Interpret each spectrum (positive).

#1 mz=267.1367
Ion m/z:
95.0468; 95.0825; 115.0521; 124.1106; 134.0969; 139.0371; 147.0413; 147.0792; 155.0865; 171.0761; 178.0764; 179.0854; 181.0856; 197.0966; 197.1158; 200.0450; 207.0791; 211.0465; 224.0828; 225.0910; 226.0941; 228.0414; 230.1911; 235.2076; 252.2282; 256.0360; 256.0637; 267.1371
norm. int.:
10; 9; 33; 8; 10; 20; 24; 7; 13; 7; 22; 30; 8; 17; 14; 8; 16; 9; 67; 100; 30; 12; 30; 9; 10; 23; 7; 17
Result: Precursor loses C3H6 to 225.0910. Ion formula probably C18H19O2+. Eluted at 6.9 min.

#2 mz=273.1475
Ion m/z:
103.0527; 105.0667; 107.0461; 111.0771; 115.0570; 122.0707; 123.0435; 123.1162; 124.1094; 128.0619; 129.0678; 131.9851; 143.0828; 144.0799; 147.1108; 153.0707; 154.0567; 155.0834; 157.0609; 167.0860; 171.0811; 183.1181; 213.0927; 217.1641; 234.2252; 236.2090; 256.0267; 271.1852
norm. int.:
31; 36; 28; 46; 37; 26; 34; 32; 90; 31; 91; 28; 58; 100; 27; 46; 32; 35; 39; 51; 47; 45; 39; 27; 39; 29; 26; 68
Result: Fragment formulas: 167.0860 C13H11+, 155.0834 C12H11+, 143.0828 C11H11+, 129.0678 C10H9+, 123.1162 C9H15+, 123.0435 C7H7O2+. Ion formula probably C17H21O3+. Much of the strong signal is not assigned to this ion. Eluted at 7.5 min.

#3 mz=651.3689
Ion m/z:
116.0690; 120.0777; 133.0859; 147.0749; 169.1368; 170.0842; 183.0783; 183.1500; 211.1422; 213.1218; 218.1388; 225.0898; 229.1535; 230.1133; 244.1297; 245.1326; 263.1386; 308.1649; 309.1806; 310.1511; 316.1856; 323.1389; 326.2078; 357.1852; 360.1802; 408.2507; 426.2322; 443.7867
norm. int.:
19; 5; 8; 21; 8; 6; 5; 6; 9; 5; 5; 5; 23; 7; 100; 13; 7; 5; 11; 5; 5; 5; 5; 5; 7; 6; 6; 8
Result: C31H51N6O9+; most likely C31H50N6O9 as [M+H]+. No structure assigned. A better scan would help confirm this. Eluted at 6.8 min.
Ranked candidates for C31H50N6O9 [M+H]+: CCCCCC=CC(=O)NC(CO)C(=O)N1CCCC1C(=O)NC(C(=O)N1CCCC1C(=O)NC(CCC(N)=O)C(=O)O)C(C)C (in silico), p=0.11; other, p=0.89

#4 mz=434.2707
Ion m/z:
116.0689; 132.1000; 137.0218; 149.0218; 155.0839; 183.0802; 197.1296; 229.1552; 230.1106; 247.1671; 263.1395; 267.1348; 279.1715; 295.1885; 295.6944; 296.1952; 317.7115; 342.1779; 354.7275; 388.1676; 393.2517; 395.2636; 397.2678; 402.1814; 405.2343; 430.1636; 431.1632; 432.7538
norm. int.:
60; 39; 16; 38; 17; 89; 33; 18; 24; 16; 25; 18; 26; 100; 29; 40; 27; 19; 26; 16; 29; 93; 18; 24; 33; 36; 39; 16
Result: Fragments with one fitting formula: 116.0689 C5H10NO2+. Eluted at 6.6 min.

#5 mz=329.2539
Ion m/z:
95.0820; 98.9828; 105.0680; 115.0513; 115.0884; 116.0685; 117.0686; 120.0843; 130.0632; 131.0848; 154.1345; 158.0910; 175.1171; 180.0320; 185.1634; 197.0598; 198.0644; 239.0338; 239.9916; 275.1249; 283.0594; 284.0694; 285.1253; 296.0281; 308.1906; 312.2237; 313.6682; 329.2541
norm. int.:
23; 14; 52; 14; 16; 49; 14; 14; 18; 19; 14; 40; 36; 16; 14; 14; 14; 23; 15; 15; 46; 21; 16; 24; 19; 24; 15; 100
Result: Precursor loses NH3 to 312.2237. The ion is C16H33N4O3+. A better scan would help confirm this. Eluted at 6.9 min.

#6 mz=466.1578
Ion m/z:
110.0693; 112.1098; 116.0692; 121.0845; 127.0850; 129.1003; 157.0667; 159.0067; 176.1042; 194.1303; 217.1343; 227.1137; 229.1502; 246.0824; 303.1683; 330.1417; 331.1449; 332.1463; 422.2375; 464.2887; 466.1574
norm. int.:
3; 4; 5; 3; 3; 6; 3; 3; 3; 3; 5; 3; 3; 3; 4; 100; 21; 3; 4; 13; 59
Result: [M+Na]+ of C22H25N3O7; best candidate, uncertain: Photobactin, CC1OC(c2cccc(O)c2O)=NC1C(=O)NCCCCNC(=O)c1cccc(O)c1O. Likely class: Benzene and substituted derivatives. Another ion of the same compound would help confirm this. Eluted at 6.8 min.

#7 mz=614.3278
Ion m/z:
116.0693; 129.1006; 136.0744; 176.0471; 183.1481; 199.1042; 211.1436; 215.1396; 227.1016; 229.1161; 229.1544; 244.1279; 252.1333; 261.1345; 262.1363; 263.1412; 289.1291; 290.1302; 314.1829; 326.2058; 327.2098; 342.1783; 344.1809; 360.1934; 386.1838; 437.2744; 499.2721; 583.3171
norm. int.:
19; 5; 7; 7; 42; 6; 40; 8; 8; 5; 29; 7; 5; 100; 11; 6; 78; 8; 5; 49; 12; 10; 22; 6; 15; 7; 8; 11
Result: Ion formula probably C30H44N7O7+. Eluted at 6.6 min.

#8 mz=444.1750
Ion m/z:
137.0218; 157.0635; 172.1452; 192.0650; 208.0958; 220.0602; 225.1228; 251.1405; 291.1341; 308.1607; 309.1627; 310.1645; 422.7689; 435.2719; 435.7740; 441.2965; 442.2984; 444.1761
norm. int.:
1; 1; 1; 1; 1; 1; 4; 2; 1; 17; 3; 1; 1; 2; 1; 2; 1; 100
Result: Likely Photobactin, CC1OC(c2cccc(O)c2O)=NC1C(=O)NCCCCNC(=O)c1cccc(O)c1O (C22H25N3O7, [M+H]+). Likely class: Benzene and substituted derivatives. Eluted at 6.8 min.
Ranked candidates for C22H25N3O7 [M+H]+: Photobactin, CC1OC(c2cccc(O)c2O)=NC1C(=O)NCCCCNC(=O)c1cccc(O)c1O, p=0.71; other, p=0.29

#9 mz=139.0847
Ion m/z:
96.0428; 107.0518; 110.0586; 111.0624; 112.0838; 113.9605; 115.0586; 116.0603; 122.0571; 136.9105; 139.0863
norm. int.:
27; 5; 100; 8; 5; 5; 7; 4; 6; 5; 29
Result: Ion formula probably C7H11N2O+. The call may need more than this one scan. Eluted at 6.8 min.

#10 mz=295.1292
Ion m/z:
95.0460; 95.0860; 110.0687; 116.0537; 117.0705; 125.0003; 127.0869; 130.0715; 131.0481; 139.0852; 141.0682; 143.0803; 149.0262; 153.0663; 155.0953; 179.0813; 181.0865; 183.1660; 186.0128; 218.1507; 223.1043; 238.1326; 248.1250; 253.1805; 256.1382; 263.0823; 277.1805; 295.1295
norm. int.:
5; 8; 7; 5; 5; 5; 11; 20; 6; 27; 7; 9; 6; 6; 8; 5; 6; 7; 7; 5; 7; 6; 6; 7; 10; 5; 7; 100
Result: The ion is C17H20NaO3+. Another ion of the same compound would help confirm this. Eluted at 7.4 min.

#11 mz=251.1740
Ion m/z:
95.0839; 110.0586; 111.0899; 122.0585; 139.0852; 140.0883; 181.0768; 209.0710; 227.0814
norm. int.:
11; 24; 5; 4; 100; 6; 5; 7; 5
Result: Ion formula probably C14H23N2O2+. A better scan would help confirm this. Eluted at 6.6 min.
Ranked candidates for C14H22N2O2 [M+H]+: Pyrrolizixenamide B, CCCCCCC(=O)NC1=CC(=O)C2CCCN12, p=0.17; Pyrrolizixenamide D, CC(C)CCCC(=O)NC1=CC(=O)C2CCCN12, p=0.09; other, p=0.74

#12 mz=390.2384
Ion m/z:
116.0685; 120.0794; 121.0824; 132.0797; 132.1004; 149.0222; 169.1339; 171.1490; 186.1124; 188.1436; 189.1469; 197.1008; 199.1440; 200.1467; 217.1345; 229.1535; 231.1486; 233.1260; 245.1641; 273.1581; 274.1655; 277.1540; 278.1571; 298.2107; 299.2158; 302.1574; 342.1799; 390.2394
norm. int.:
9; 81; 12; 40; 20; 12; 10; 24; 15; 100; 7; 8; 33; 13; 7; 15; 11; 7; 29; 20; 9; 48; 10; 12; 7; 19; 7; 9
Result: Ion formula probably C21H32N3O4+. A better scan would help confirm this. Eluted at 6.4 min.

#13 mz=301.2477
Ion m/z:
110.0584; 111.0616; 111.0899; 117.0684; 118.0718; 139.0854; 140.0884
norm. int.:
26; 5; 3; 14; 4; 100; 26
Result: Ion formula probably C16H33N2O3+. A better scan would help confirm this. Eluted at 6.8 min.
Ranked candidates for C16H32N2O3 [M+H]+: C10:0 N-Acyl Lysine, CCCCCCCCCC(=O)NCCCCC(N)C(=O)O, p=0.06; Lys-C10:0, CCCCCCCCCC(=O)NC(CCCCN)C(=O)O, p=0.06; other, p=0.88

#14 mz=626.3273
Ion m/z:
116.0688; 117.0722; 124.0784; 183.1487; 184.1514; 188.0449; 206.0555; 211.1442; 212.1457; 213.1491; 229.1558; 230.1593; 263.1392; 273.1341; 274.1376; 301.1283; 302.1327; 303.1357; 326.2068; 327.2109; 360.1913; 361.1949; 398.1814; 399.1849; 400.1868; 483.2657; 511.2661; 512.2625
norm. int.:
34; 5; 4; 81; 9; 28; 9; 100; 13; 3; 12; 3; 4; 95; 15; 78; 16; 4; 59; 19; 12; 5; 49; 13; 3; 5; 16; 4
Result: C31H44N7O7+; most likely C31H43N7O7 as [M+H]+. No structure assigned. Eluted at 7.3 min.

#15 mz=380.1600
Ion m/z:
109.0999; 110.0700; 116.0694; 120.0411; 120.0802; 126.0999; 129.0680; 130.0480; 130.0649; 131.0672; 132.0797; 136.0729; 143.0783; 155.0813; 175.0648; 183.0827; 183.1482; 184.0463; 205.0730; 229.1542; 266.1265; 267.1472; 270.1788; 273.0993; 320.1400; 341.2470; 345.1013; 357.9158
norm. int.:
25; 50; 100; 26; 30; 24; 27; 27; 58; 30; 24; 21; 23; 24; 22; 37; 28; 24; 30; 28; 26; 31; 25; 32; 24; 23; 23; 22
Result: Precursor loses C2H4O2 to 320.1400. Fragments with one fitting formula: 120.0802 C8H10N+, 116.0694 C5H10NO2+. Possible markers: 120.0802 (phenylalanine immonium). Eluted at 6.5 min.

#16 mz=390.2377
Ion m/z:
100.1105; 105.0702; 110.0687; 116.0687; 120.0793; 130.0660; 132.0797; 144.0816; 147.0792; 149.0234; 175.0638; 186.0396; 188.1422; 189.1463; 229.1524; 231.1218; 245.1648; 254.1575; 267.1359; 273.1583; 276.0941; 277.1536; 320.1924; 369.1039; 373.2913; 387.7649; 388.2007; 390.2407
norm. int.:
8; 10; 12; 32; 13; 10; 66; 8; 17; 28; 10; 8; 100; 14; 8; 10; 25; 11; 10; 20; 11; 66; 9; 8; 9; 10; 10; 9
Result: Ion formula probably C21H32N3O4+. A better scan would help confirm this. Eluted at 6.8 min.

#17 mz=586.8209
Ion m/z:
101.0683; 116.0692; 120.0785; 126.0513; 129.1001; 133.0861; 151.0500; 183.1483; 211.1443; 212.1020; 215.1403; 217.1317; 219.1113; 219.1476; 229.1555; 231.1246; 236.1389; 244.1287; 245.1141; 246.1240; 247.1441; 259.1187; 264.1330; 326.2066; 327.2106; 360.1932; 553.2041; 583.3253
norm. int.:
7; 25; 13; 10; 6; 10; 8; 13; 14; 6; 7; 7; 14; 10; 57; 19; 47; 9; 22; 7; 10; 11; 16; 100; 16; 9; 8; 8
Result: Fragments with one fitting formula: 116.0692 C5H10NO2+, 101.0683 C4H9N2O+. Eluted at 6.4 min.

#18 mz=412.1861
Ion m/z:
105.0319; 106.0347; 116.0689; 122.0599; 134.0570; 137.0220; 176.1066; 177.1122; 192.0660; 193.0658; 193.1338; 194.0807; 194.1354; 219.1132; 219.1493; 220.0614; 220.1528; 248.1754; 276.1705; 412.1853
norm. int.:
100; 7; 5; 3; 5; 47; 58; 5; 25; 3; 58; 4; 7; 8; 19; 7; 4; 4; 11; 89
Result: Assigned ions: 193.1338 C11H17N2O+, 176.1066 C11H14NO+, 137.0220 C7H5O3+, 105.0319 C7H5O+. C22H26N3O5+; most likely C22H25N3O5 as [M+H]+. No structure assigned. Eluted at 6.9 min.
Ranked candidates for C22H25N3O5 [M+H]+: CC1OC(c2cccc(O)c2O)=NC1C(=O)NCCCCNC(=O)c1ccccc1 (in silico), p=0.22; other, p=0.78

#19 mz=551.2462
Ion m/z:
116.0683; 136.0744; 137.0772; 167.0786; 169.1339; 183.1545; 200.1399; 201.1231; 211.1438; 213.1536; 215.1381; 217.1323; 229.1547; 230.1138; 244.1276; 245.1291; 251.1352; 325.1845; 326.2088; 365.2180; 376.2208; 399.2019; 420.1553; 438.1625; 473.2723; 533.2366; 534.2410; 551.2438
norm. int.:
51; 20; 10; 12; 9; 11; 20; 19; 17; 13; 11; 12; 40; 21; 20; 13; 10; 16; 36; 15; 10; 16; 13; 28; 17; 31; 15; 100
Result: Precursor loses H2O to 533.2366. Fragments with one fitting formula: 169.1339 C9H17N2O+, 116.0683 C5H10NO2+. Eluted at 6.5 min.

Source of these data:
Source: Photorhabdus
Mass spectrometer: impact
Study design: UPLC-HRMS screen of 30 entomopathogenic bacterial strains of the genera Xenorhabdus and Photorhabdus. Culture extracts of each strain were measured alongside blanks and medium controls to compare their metabolite profiles.
Preparation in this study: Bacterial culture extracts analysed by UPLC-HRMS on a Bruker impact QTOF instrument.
Project: Xenorhabdus Photorhabdus GoetheUni
Keywords: Xenorhabdus, Photorhabus
